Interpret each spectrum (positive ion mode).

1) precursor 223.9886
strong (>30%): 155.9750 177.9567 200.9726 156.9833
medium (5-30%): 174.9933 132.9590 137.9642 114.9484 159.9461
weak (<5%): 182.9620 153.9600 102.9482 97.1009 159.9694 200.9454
Likely inorganic or metal-containing ion. Retention time: 466 s.

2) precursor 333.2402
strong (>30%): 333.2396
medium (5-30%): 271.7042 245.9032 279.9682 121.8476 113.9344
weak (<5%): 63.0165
Ion formula probably C19H34NaO3+. This ion alone may not settle the call. Retention time: 466 s.

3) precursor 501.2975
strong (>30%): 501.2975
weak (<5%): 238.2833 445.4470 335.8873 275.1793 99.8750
Ion formula probably C24H47NaO7P+. This ion alone may not settle the call. Retention time: 467 s.

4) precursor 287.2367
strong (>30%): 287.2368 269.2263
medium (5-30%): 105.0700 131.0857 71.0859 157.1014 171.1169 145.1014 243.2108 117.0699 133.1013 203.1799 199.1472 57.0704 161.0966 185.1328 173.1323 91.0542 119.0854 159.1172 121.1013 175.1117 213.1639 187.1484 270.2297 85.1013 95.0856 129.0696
Ion C20H31O+, likely [M+H-H2O]+ of C20H32O2; structure open. Retention time: 468 s.
Peak assignments: m/z 57.0704 C4H9+ | m/z 71.0859 C5H11+ | m/z 85.1013 C6H13+ | m/z 91.0542 C7H7+ (C13H24O lost) | m/z 95.0856 C7H11+ (C13H20O lost) | m/z 105.0700 C8H9+ (C12H22O lost) | m/z 117.0699 C9H9+ (C11H22O lost) | m/z 119.0854 C9H11+ (C11H20O lost) | m/z 121.1013 C9H13+ (C11H18O lost) | m/z 129.0696 C10H9+ (C10H22O lost) | m/z 131.0857 C10H11+ (C10H20O lost) | m/z 133.1013 C10H13+ (C10H18O lost) | m/z 145.1014 C11H13+ (C9H18O lost) | m/z 157.1014 C12H13+ (C8H18O lost) | m/z 159.1172 C12H15+ (C8H16O lost) | m/z 161.0966 C11H13O+ (C9H18 lost) | m/z 171.1169 C13H15+ (C7H16O lost) | m/z 173.1323 C13H17+ (C7H14O lost) | m/z 175.1117 C12H15O+ (C8H16 lost) | m/z 185.1328 C14H17+ (C6H14O lost) | m/z 187.1484 C14H19+ (C6H12O lost) | m/z 203.1799 C15H23+ (C5H8O lost) | m/z 213.1639 C16H21+ (C4H10O lost) | m/z 243.2108 C18H27+ (C2H4O lost) | m/z 269.2263 C20H29+ (H2O lost) | m/z 287.2368 C20H31O+ (precursor)

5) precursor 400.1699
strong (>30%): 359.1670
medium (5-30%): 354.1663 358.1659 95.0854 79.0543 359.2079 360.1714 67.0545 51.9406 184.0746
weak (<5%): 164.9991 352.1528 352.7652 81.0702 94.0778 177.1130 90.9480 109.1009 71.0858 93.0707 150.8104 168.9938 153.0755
Losses from the precursor: CH2O2 to 354.1663. Small ions: 95.0854 C7H11+, 79.0543 C6H7+, 67.0545 C5H7+. Retention time: 468 s.

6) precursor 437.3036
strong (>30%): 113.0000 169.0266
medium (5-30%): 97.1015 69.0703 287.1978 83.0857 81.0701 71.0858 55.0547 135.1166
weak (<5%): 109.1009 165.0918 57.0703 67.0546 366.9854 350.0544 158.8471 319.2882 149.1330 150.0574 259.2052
Ion C22H46O6P+, likely [M+H]+ of C22H45O6P; structure open. Retention time: 469 s.
Peak assignments: m/z 55.0547 C4H7+ | m/z 57.0703 C4H9+ | m/z 67.0546 C5H7+ | m/z 69.0703 C5H9+ | m/z 71.0858 C5H11+ | m/z 81.0701 C6H9+ | m/z 83.0857 C6H11+ | m/z 97.1015 C7H13+ | m/z 109.1009 C8H13+ | m/z 113.0000 CH6O4P+ | m/z 135.1166 C10H15+ | m/z 149.1330 C11H17+ | m/z 165.0918 C10H13O2+ | m/z 169.0266 C4H10O5P+
Possible structures for C22H45O6P [M+H]+ (probability): CCCCCCCCC=CCCCCCCCCOCC(O)COP(=O)(O)OC (in silico) 0.18 | none of these 0.82

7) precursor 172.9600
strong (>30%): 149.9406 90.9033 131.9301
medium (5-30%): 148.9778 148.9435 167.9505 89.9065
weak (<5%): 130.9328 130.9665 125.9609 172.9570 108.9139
Likely inorganic or metal-containing ion. Retention time: 469 s.

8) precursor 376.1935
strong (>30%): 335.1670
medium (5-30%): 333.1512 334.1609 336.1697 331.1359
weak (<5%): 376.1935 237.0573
Tentative formulas, best first: C21H30NO3S+ 0.75. Top candidate: [M+H]+ of C21H29NO3S. If C21H30NO3S+: fragment formulas: 335.1670 C19H27O3S+, 333.1512 C19H25O3S+, 331.1359 C19H23O3S+. Retention time: 472 s.

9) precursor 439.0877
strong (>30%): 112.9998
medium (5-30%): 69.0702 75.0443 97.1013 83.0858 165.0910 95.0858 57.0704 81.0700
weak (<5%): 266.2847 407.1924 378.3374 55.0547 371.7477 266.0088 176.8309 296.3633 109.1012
Small ions: 97.1013 C7H13+, 95.0858 C7H11+, 83.0858 C6H11+, 81.0700 C6H9+, 75.0443 C3H7O2+, 69.0702 C5H9+, 57.0704 C4H9+. Retention time: 474 s.

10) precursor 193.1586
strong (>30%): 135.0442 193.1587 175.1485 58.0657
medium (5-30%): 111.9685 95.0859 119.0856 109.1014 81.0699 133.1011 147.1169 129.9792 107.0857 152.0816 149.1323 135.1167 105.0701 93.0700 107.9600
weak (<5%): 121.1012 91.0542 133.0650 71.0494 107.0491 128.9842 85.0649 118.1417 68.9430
Ion C13H21O+, likely [M+H]+ of C13H20O; structure open. Retention time: 474 s.
Peak assignments: m/z 81.0699 C6H9+ (C7H12O lost) | m/z 91.0542 C7H7+ (C6H14O lost) | m/z 93.0700 C7H9+ (C6H12O lost) | m/z 95.0859 C7H11+ (C6H10O lost) | m/z 105.0701 C8H9+ (C5H12O lost) | m/z 107.0857 C8H11+ (C5H10O lost) | m/z 109.1014 C8H13+ (C5H8O lost) | m/z 119.0856 C9H11+ (C4H10O lost) | m/z 121.1012 C9H13+ (C4H8O lost) | m/z 133.1011 C10H13+ (C3H8O lost) | m/z 135.1167 C10H15+ (C3H6O lost) | m/z 147.1169 C11H15+ (C2H6O lost) | m/z 149.1323 C11H17+ (C2H4O lost) | m/z 175.1485 C13H19+ (H2O lost) | m/z 193.1587 C13H21O+ (precursor)

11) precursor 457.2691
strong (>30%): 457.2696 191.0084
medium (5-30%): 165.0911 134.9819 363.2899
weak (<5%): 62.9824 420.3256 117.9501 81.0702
Ion C22H43NaO6P+, likely [M+Na]+ of C22H43O6P; structure open. Retention time: 474 s.
Peak assignments: m/z 81.0702 C6H9+ | m/z 134.9819 CH5NaO4P+ | m/z 165.0911 C10H13O2+ | m/z 191.0084 C4H9NaO5P+ | m/z 457.2696 C22H43NaO6P+ (precursor)
Possible structures for C22H43O6P [M+Na]+ (probability): CCCCCCCCCCCCCCCCCC(=O)OCC1COP(=O)(OC)O1 (in silico) 0.10 | CCCCCCCCC=CCCCCCCCC1OCC(COP(=O)(O)OC)O1 (in silico) 0.05 | none of these 0.85

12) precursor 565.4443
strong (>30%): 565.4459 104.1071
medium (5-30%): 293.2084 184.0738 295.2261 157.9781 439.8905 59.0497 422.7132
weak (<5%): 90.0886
Small ions: 104.1071 C5H14NO+, 59.0497 C3H7O+. Commonly read as 104.1071 (choline), though other structures fit. Retention time: 474 s.

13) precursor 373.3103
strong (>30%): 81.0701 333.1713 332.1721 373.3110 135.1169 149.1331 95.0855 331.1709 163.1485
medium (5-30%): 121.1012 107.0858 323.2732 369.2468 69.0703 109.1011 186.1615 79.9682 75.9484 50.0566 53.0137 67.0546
Ion formula C25H41O2+; adduct and structure open. Class: Steroids and steroid derivatives. A better scan would help confirm this. Retention time: 475 s.
Peak assignments: m/z 67.0546 C5H7+ | m/z 69.0703 C5H9+ | m/z 81.0701 C6H9+ | m/z 95.0855 C7H11+ | m/z 107.0858 C8H11+ | m/z 109.1011 C8H13+ | m/z 121.1012 C9H13+ | m/z 135.1169 C10H15+ | m/z 149.1331 C11H17+ | m/z 163.1485 C12H19+ | m/z 323.2732 C24H35+ (CH6O2 lost) | m/z 373.3110 C25H41O2+ (precursor)
Possible structures (probability): COC(=O)CCC(C)C1CCC2C3CCC4CC(O)CCC4(C)C3CCC12C as [M+H-H2O]+ 0.34 | COC(=O)CCC(C)C1CCC2C3CCC4CCCCC4(C)C3=CCC12C as [M+H]+ 0.06 | COC(=O)CCC(C)C1CCC2C3CCC4CCC(O)CC4(C)C3CCC12C as [M+H-H2O]+ 0.03 | CC(CCC(=O)OCO)C1CCC2C3CCC4CCCCC4(C)C3CCC12C as [M+H-H2O]+ 0.03 | COC(=O)CCC(C)C1CCC2C3CCC4(O)CCCCC4(C)C3CCC12C as [M+H-H2O]+ 0.03 | none of these 0.51

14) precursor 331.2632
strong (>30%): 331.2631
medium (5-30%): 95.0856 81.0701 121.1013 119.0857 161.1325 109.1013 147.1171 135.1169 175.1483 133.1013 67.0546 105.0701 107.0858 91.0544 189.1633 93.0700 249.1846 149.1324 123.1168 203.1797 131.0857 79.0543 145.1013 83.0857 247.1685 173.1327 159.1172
A weak lead: FA 22:4;O, C22H36O3, [M+H-H2O]+. Retention time: 475 s.
Peak assignments: m/z 67.0546 C5H7+ | m/z 79.0543 C6H7+ | m/z 81.0701 C6H9+ | m/z 83.0857 C6H11+ | m/z 91.0544 C7H7+ | m/z 93.0700 C7H9+ | m/z 95.0856 C7H11+ | m/z 105.0701 C8H9+ | m/z 107.0858 C8H11+ | m/z 109.1013 C8H13+ | m/z 119.0857 C9H11+ | m/z 121.1013 C9H13+ | m/z 123.1168 C9H15+ | m/z 131.0857 C10H11+ | m/z 133.1013 C10H13+ (C12H22O2 lost) | m/z 135.1169 C10H15+ (C12H20O2 lost) | m/z 145.1013 C11H13+ (C11H22O2 lost) | m/z 147.1171 C11H15+ (C11H20O2 lost) | m/z 149.1324 C11H17+ (C11H18O2 lost) | m/z 159.1172 C12H15+ (C10H20O2 lost) | m/z 161.1325 C12H17+ (C10H18O2 lost) | m/z 173.1327 C13H17+ (C9H18O2 lost) | m/z 175.1483 C13H19+ (C9H16O2 lost) | m/z 189.1633 C14H21+ (C8H14O2 lost) | m/z 203.1797 C15H23+ (C7H12O2 lost) | m/z 247.1685 C16H23O2+ (C6H12 lost) | m/z 249.1846 C16H25O2+ (C6H10 lost) | m/z 331.2631 C22H35O2+ (precursor)

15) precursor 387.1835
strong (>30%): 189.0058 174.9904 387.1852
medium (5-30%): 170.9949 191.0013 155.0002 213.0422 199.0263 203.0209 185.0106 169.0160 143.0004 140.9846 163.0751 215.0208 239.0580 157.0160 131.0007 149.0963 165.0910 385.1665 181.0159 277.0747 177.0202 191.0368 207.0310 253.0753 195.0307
Small ions: 149.0963 C10H13O+. Retention time: 475 s.

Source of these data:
Species: Mus musculus
Instrument: Q Exactive
Sample: extract: methanol-water (1:1); material: colon; method: reverse phase C18, positive ESI, Q Exactive
Title: ABX 3D Mouse Plates 1-16
MassIVE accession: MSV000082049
